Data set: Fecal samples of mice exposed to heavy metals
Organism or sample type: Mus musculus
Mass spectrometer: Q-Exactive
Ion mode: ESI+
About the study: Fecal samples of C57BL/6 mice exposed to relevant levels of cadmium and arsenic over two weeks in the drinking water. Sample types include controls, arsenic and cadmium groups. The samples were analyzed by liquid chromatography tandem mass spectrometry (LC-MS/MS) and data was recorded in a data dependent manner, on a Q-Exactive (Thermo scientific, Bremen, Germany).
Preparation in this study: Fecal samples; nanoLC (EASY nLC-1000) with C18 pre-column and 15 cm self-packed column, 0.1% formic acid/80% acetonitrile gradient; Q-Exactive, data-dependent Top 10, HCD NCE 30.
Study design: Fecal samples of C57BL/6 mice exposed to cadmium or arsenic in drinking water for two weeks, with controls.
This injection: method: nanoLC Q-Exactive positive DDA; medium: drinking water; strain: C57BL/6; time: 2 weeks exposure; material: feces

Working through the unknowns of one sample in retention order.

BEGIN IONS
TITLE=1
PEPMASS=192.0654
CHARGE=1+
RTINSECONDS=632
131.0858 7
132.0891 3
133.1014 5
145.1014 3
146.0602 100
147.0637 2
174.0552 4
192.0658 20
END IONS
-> [M+H]+ of C10H9NO3; a weak lead is (2-oxo-2,3-dihydro-1H-indol-3-yl)acetic acid, O=C(O)CC1C(O)=Nc2ccccc21 or something close to it.
Possible structures for C10H9NO3 [M+H]+ (probability): 0.48 (2-oxo-2,3-dihydro-1H-indol-3-yl)acetic acid, O=C(O)CC1C(O)=Nc2ccccc21 | 0.03 4-hydroxy-1,2-dihydroquinoline-2-carboxylic acid, O=C(O)C1C=C(O)c2ccccc2N1 | 0.49 something else
Peak assignments: 146.0602 = C9H8NO+ loss of CH2O2 | 174.0552 = C10H8NO2+ loss of H2O | 192.0658 = C10H10NO3+ (precursor)

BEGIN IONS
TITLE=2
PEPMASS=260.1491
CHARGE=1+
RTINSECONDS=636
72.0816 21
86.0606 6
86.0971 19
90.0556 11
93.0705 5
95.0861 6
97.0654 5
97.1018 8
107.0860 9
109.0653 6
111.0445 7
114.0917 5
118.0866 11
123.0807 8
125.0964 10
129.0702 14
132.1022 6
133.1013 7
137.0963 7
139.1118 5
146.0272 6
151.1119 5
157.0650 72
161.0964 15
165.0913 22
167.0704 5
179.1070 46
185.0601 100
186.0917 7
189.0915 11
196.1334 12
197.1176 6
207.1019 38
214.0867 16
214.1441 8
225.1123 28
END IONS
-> Ion C12H22NO5+, likely [M+H]+ of C12H21NO5; structure open. A better scan would help confirm this.
Peak assignments: 72.0816 = C4H10N+ loss of C8H12O5 | 86.0606 = C4H8NO+ loss of C8H14O4 | 86.0971 = C5H12N+ loss of C7H10O5 | 90.0556 = C3H8NO2+ loss of C9H14O3 | 93.0705 = C7H9+ loss of C5H13NO5 | 95.0861 = C7H11+ loss of C5H11NO5 | 97.0654 = C6H9O+ loss of C6H13NO4 | 97.1018 = C7H13+ loss of C5H9NO5 | 107.0860 = C8H11+ loss of C4H11NO5 | 109.0653 = C7H9O+ loss of C5H13NO4 | 111.0445 = C6H7O2+ loss of C6H15NO3 | 114.0917 = C6H12NO+ loss of C6H10O4 | 118.0866 = C5H12NO2+ loss of C7H10O3 | 123.0807 = C8H11O+ loss of C4H11NO4 | 125.0964 = C8H13O+ loss of C4H9NO4 | 129.0702 = C10H9+ loss of C2H13NO5 | 132.1022 = C6H14NO2+ loss of C6H8O3 | 133.1013 = C10H13+ loss of C2H9NO5 | 137.0963 = C9H13O+ loss of C3H9NO4 | 139.1118 = C9H15O+ loss of C3H7NO4 | 151.1119 = C10H15O+ loss of C2H7NO4 | 157.0650 = C11H9O+ loss of CH13NO4 | 161.0964 = C11H13O+ loss of CH9NO4 | 165.0913 = C10H13O2+ loss of C2H9NO3 | 167.0704 = C9H11O3+ loss of C3H11NO2 | 179.1070 = C11H15O2+ loss of CH7NO3 | 189.0915 = C12H13O2+ loss of H9NO3 | 196.1334 = C11H18NO2+ loss of CH2O2 + H2O | 197.1176 = C11H17O3+ loss of CH5NO2 | 207.1019 = C12H15O3+ loss of 2 H2O + NH3 | 214.1441 = C11H20NO3+ loss of CH2O2 | 225.1123 = C12H17O4+ loss of H2O + NH3

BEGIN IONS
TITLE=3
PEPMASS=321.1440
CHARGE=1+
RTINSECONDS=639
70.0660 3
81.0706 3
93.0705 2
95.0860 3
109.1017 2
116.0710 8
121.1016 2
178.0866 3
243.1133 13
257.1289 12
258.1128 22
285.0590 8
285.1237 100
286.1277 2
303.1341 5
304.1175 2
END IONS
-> Ion C16H21N2O5+, likely [M+H]+ of C16H20N2O5; structure open.
Peak assignments: 116.0710 = C5H10NO2+ | 243.1133 = C14H15N2O2+ loss of C2H6O3 | 257.1289 = C15H17N2O2+ loss of CH2O2 + H2O | 258.1128 = C15H16NO3+ loss of CH5NO2 | 285.1237 = C16H17N2O3+ loss of 2 H2O | 303.1341 = C16H19N2O4+ loss of H2O
